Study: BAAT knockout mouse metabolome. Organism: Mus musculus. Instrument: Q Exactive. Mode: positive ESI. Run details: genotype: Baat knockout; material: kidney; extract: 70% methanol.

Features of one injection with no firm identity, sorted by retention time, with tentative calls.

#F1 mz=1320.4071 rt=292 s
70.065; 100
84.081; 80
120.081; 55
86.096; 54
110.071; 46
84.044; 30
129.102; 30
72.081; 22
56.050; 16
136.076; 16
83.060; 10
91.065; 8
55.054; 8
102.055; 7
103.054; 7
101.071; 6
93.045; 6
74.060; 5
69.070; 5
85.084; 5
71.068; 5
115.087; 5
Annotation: By mass alone: 136.076 C8H10NO+, 129.102 C6H13N2O+, 120.081 C8H10N+, 110.071 C5H8N3+, 103.054 C8H7+, 102.055 C4H8NO2+, 101.071 C4H9N2O+, 93.045 C5H5N2+, 86.096 C5H12N+, 84.081 C5H10N+, 84.044 C4H6NO+, 83.060 C4H7N2+, 74.060 C3H8NO+, 72.081 C4H10N+, 70.065 C4H8N+, 69.070 C5H9+, 56.050 C3H6N+, 55.054 C4H7+. Commonly read as 136.076 (tyrosine immonium), 120.081 (phenylalanine immonium), 110.071 (histidine immonium), though other structures fit.

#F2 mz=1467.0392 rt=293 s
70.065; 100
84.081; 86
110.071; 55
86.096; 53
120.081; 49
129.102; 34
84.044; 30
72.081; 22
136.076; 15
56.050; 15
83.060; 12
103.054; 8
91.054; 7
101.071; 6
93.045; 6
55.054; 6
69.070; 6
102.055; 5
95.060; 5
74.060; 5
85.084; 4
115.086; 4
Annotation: By mass alone: 136.076 C8H10NO+, 129.102 C6H13N2O+, 120.081 C8H10N+, 110.071 C5H8N3+, 103.054 C8H7+, 102.055 C4H8NO2+, 101.071 C4H9N2O+, 93.045 C5H5N2+, 91.054 C7H7+, 86.096 C5H12N+, 84.081 C5H10N+, 84.044 C4H6NO+, 83.060 C4H7N2+, 72.081 C4H10N+, 70.065 C4H8N+, 69.070 C5H9+, 56.050 C3H6N+, 55.054 C4H7+. Commonly read as 136.076 (tyrosine immonium), 120.081 (phenylalanine immonium), 110.071 (histidine immonium), though other structures fit.

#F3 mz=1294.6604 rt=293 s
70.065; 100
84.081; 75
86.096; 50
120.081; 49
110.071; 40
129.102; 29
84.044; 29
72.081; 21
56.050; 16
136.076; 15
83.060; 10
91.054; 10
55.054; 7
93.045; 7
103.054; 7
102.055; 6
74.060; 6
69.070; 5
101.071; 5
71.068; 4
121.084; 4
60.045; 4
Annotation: By mass alone: 136.076 C8H10NO+, 129.102 C6H13N2O+, 120.081 C8H10N+, 110.071 C5H8N3+, 103.054 C8H7+, 102.055 C4H8NO2+, 101.071 C4H9N2O+, 93.045 C5H5N2+, 91.054 C7H7+, 86.096 C5H12N+, 84.081 C5H10N+, 84.044 C4H6NO+, 83.060 C4H7N2+, 74.060 C3H8NO+, 72.081 C4H10N+, 70.065 C4H8N+, 69.070 C5H9+, 56.050 C3H6N+, 55.054 C4H7+. Commonly read as 136.076 (tyrosine immonium), 120.081 (phenylalanine immonium), 110.071 (histidine immonium), though other structures fit.
